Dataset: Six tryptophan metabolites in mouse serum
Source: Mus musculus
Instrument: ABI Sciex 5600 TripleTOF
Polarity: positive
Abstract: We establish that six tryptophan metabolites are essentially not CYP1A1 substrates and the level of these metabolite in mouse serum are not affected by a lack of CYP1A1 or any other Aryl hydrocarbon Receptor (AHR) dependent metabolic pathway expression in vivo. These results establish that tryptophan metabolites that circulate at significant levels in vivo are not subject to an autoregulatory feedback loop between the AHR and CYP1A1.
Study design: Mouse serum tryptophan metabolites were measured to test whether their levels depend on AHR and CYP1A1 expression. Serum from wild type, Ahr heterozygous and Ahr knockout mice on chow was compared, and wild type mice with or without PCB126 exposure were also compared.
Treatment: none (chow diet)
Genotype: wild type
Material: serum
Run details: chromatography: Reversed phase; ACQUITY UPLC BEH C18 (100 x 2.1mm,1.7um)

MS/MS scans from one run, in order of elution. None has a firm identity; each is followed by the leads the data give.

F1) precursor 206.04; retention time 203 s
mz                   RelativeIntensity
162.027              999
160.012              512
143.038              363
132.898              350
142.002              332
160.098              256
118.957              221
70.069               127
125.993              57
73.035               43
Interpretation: Reads as siloxane background ion. This scan alone may not settle the call.

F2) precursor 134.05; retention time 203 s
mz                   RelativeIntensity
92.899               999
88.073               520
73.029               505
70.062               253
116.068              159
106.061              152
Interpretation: Reads as inorganic or metal-containing ion. This scan alone may not settle the call.

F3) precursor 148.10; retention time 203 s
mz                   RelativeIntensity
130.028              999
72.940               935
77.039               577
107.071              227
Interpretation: Reads as inorganic or metal-containing ion. This scan alone may not settle the call.

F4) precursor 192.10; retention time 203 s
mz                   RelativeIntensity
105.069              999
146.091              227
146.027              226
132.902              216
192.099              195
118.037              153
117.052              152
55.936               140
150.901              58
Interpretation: Reads as inorganic or metal-containing ion. This scan alone may not settle the call.

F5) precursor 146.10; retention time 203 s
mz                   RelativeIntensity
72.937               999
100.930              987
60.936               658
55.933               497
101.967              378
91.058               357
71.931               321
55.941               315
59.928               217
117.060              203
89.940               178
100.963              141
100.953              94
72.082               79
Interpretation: Reads as inorganic or metal-containing ion. This scan alone may not settle the call.

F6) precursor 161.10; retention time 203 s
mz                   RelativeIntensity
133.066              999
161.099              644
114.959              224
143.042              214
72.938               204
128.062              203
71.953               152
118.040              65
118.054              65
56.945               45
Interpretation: Reads as inorganic or metal-containing ion. This scan alone may not settle the call.

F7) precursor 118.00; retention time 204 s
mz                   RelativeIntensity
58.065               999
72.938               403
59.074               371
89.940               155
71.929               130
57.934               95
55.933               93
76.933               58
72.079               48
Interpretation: Reads as inorganic or metal-containing ion.

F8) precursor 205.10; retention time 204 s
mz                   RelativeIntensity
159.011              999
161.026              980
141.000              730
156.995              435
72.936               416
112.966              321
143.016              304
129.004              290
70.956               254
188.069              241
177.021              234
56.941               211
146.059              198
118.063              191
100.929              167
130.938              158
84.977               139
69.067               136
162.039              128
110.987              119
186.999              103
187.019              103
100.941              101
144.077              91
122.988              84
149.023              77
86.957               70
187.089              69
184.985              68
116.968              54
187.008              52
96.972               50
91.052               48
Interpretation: Reads as inorganic or metal-containing ion. This scan alone may not settle the call.

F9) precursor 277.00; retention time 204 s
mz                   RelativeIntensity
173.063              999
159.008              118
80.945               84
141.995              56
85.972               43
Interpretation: Reads as inorganic or metal-containing ion. This scan alone may not settle the call.

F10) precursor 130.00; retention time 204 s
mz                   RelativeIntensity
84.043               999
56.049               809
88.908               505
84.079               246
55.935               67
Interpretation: Reads as inorganic or metal-containing ion. This scan alone may not settle the call.

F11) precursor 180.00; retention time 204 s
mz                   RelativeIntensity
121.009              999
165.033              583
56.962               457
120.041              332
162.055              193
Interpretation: Reads as inorganic or metal-containing ion. This scan alone may not settle the call.

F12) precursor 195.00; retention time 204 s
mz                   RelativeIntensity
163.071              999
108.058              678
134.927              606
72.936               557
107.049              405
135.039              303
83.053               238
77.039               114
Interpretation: Reads as inorganic or metal-containing ion. This scan alone may not settle the call.

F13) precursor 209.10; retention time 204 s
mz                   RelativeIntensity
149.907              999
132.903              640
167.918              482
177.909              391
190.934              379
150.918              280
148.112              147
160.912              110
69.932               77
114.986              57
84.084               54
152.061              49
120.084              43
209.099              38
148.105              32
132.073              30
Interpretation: Reads as inorganic or metal-containing ion.

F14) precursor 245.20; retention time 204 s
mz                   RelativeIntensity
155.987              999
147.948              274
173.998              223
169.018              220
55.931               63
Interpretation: Reads as inorganic or metal-containing ion. This scan alone may not settle the call.

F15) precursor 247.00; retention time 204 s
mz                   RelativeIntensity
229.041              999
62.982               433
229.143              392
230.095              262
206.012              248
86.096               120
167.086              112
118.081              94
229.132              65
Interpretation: Reads as inorganic or metal-containing ion. This scan alone may not settle the call.

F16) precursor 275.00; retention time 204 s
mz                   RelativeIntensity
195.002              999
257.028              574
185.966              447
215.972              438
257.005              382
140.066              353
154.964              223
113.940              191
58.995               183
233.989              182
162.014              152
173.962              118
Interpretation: Reads as inorganic or metal-containing ion. This scan alone may not settle the call.
